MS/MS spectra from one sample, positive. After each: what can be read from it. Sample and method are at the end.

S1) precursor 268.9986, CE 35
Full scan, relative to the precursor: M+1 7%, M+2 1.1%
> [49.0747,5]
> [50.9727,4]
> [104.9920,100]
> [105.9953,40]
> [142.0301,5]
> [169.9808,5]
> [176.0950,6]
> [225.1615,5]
Probably not a sample metabolite as such: salt cluster ion, C6H9O6Na4+. A better scan would help confirm this. Elutes at 7.4 min.

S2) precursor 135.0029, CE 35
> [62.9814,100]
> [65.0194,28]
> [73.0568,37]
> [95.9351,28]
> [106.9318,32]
Reads as inorganic or metal-containing ion. Elutes at 7.3 min.

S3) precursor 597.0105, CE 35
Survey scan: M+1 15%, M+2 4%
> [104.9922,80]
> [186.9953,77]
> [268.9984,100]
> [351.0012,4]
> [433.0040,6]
Probably not a sample metabolite as such: salt cluster ion, C14H21O14Na8+. Elutes at 7.3 min.

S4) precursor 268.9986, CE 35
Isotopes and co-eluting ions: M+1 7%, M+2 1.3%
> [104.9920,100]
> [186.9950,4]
Probably not a sample metabolite as such: salt cluster ion, C6H9O6Na4+. Elutes at 7.4 min.

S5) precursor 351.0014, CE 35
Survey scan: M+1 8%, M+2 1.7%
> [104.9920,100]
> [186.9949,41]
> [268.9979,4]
Probably not a sample metabolite as such: salt cluster ion, C8H12O8Na5+. Elutes at 7.3 min.

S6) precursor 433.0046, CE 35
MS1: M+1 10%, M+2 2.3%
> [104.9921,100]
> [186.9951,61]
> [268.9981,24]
Probably not a sample metabolite as such: salt cluster ion, C10H15O10Na6+. Elutes at 7.4 min.

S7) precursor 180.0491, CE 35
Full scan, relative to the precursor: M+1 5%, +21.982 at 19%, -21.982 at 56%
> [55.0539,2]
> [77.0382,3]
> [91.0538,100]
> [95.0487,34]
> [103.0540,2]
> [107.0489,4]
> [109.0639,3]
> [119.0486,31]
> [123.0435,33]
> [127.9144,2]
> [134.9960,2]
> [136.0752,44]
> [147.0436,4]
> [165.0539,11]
The ion is C4H7N5NaO2+. This ion alone may not settle the call. Some main peaks are unassigned, so the spectrum may be mixed. Elutes at 7.3 min.

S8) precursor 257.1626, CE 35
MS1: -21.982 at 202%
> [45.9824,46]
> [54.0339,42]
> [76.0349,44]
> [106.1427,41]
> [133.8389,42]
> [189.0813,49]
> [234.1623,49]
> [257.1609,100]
The ion is C14H22N2NaO+. This ion alone may not settle the call. Some main peaks are unassigned, so the spectrum may be mixed. Elutes at 7.4 min.

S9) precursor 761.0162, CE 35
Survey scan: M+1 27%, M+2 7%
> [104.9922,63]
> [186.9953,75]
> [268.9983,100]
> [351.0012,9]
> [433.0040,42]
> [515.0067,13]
Probably not a sample metabolite as such: salt cluster ion, C18H27O18Na10+. Elutes at 7.3 min.

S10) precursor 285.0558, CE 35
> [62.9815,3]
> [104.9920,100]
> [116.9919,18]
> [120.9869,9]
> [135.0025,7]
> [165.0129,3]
Mass differences fit C6H12O6 to 104.9920. Ranked ion formulas (unconfirmed): C9H18O6PS+ (score 0.09, explains 89%). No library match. Elutes at 7.4 min.

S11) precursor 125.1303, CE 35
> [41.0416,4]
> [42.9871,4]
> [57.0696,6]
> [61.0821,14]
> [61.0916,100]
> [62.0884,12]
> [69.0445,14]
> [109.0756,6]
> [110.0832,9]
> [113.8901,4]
Small ions: 57.0696 C4H9+. Formula: undetermined. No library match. Elutes at 7.2 min.

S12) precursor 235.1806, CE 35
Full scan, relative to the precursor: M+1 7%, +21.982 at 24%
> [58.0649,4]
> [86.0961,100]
Likely formula C14H22N2O ([M+H]+, ion C14H23N2O+). Elutes at 7.3 min.
Annotated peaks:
86.0961: C5H12N+
58.0649: C3H8N+

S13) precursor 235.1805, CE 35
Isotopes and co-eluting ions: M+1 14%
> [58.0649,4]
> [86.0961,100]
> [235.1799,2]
Likely formula C14H22N2O ([M+H]+, ion C14H23N2O+). Elutes at 7.2 min.
Annotated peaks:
235.1799: precursor
86.0961: C5H12N+

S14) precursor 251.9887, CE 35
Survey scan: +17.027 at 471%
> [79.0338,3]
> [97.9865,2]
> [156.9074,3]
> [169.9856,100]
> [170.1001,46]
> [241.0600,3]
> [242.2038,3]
[M+Na]+ of C5H12NO3PS2; best candidate, uncertain: Dimethoate, CNC(=O)CSP(=S)(OC)OC. Elutes at 7.4 min.
Chance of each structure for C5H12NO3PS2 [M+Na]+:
Dimethoate, CNC(=O)CSP(=S)(OC)OC (55%)
none of these (45%)

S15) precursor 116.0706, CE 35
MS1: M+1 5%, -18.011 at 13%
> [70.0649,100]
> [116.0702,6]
Likely Proline, O=C(O)C1CCCN1 (C5H9NO2, [M+H]+). A better scan would help confirm this. Elutes at 7.3 min.
Annotated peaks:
116.0702: precursor
70.0649: C4H8N+ pyrrolinium (proline/pyrrolidine immonium)
Chance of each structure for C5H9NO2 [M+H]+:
Proline, O=C(O)C1CCCN1 (75%)
none of these (25%)

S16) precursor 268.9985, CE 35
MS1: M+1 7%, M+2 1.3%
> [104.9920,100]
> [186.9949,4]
Probably not a sample metabolite as such: salt cluster ion, C6H9O6Na4+. Elutes at 7.3 min.

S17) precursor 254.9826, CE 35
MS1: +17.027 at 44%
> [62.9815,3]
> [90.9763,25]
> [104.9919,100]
Probably not a sample metabolite as such: salt cluster ion, C5H7O6Na4+. Elutes at 7.4 min.

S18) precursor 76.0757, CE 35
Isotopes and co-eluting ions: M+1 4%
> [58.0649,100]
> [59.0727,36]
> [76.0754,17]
The ion is C3H10NO+. Possibly formed in the source. Elutes at 7.2 min.
Annotated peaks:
76.0754: precursor
58.0649: C3H8N+ (H2O lost)

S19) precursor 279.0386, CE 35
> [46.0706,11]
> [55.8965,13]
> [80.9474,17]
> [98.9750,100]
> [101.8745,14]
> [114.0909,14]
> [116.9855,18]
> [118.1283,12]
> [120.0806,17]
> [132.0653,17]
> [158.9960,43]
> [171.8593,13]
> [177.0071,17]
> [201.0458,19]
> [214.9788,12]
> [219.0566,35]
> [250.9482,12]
Mass differences fit C6H10O5 to 116.9855, C6H12O6 to 98.9750. Small ions: 132.0653 C5H10NO3+, 114.0909 C6H12NO+. Formula: undetermined. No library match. Elutes at 7.2 min.

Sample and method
Species: Homo sapiens
Instrument: Thermo Orbitrap Fusion Lumos Tribrid
This injection: clinical group: leukemia, long-term responder to CD19 CAR T therapy; treatment: CD19 CAR T cell therapy; method: HILIC positive; material: bone marrow serum; time: day 28 after CAR T infusion; sample source: Bone marrow serum
Dataset: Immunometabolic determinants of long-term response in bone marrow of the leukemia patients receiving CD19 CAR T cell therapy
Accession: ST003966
